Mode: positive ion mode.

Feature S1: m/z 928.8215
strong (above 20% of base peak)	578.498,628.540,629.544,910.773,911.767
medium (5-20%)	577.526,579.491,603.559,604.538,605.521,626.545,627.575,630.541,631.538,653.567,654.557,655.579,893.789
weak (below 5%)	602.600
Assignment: Composition C59H108NO6+; not identified further. The selected precursor is its M+2 isotope peak. tR 1675 s.

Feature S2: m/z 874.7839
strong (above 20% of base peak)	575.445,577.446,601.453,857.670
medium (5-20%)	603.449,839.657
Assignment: Composition C55H104NO6+; not identified further. This scan alone may not settle the call. Some main peaks are unassigned, so the spectrum may be mixed. tR 1668 s.

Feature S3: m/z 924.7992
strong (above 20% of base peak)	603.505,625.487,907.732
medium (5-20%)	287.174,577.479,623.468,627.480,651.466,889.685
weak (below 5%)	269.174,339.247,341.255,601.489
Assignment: Composition C59H106NO6+; not identified further. This scan alone may not settle the call. Some main peaks are unassigned, so the spectrum may be mixed. tR 1658 s.

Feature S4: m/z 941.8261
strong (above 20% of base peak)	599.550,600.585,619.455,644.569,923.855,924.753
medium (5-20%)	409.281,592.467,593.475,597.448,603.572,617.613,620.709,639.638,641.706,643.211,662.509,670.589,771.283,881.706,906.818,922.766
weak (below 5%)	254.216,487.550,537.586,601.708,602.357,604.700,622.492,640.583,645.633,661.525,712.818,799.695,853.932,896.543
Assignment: Best ion formula, uncertain: C59H109N2O6+. Another ion of the same compound would help confirm this. tR 1670 s.

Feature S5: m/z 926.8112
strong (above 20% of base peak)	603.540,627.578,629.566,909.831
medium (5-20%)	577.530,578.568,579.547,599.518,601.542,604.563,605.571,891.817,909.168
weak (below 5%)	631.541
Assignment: Composition C59H108NO6+; not identified further. This scan alone may not settle the call. tR 1664 s.

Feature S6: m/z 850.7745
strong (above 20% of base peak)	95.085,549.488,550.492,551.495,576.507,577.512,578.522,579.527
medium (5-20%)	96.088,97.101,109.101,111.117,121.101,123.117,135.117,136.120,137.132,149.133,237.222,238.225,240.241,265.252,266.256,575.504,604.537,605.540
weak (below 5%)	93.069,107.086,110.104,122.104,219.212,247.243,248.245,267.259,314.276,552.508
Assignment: Best ion formula, uncertain: C53H102NO6+. The selected precursor is its M+2 isotope peak. tR 1658 s.

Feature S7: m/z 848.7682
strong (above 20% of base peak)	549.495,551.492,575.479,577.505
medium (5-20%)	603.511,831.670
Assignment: Composition C53H102NO6+; not identified further. This scan alone may not settle the call. tR 1665 s.

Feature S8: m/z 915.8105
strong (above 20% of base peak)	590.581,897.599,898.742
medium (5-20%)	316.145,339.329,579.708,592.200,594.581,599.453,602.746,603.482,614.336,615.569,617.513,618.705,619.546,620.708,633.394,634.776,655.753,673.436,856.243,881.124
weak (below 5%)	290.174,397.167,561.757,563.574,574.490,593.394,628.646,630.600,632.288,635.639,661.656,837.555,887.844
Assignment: Best ion formula, uncertain: C57H107N2O6+. Another ion of the same compound would help confirm this. Some main peaks are unassigned, so the spectrum may be mixed. tR 1660 s.

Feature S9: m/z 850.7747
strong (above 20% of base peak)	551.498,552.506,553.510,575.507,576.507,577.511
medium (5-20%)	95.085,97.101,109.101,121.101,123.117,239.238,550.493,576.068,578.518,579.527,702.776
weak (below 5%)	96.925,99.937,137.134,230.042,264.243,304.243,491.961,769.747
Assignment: Composition C53H102NO6+; not identified further. The selected precursor is its M+2 isotope peak. tR 1670 s.

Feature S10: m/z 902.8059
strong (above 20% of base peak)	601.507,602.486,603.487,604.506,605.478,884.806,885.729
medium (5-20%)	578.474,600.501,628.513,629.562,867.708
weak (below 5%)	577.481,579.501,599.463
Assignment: Best ion formula, uncertain: C57H106NO6+. The selected precursor is its M+2 isotope peak. tR 1668 s.

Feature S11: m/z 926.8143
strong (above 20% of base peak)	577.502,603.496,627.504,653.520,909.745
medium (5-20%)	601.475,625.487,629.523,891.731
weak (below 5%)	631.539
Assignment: Composition C59H108NO6+; not identified further. This scan alone may not settle the call. Some main peaks are unassigned, so the spectrum may be mixed. tR 1672 s.

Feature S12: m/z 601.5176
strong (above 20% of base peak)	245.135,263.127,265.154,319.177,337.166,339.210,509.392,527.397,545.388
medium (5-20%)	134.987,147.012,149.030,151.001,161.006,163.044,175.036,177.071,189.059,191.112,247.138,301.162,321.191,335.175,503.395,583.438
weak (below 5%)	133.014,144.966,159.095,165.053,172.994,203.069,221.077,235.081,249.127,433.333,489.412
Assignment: Best ion formula, uncertain: C39H69O4+. This scan alone may not settle the call. Some main peaks are unassigned, so the spectrum may be mixed. tR 1661 s.

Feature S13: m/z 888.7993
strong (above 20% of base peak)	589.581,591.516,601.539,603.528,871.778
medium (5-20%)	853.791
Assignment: Best ion formula, uncertain: C56H106NO6+. tR 1670 s.

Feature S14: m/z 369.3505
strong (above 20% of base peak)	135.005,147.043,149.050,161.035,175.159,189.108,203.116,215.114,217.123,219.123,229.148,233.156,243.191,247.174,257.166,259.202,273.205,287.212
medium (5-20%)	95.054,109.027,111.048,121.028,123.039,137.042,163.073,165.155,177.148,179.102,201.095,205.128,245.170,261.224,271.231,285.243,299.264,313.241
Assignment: Composition C27H45+; not identified further. This scan alone may not settle the call. Some main peaks are unassigned, so the spectrum may be mixed. tR 1676 s.

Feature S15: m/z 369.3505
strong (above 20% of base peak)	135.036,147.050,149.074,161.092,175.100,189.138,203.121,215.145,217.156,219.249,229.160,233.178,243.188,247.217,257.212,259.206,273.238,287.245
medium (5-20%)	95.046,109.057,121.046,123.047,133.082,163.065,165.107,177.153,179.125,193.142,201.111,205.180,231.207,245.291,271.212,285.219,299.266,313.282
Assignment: Composition C27H45+; not identified further. This scan alone may not settle the call. Some main peaks are unassigned, so the spectrum may be mixed. tR 1666 s.

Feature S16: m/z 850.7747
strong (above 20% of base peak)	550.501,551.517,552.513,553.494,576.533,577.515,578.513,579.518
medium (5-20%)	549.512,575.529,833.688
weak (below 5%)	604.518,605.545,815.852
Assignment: Composition C53H102NO6+; not identified further. The selected precursor is its M+2 isotope peak. tR 1670 s.

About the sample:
Sample origin: Homo sapiens
MS platform: LTQ Velos ETD
Sample: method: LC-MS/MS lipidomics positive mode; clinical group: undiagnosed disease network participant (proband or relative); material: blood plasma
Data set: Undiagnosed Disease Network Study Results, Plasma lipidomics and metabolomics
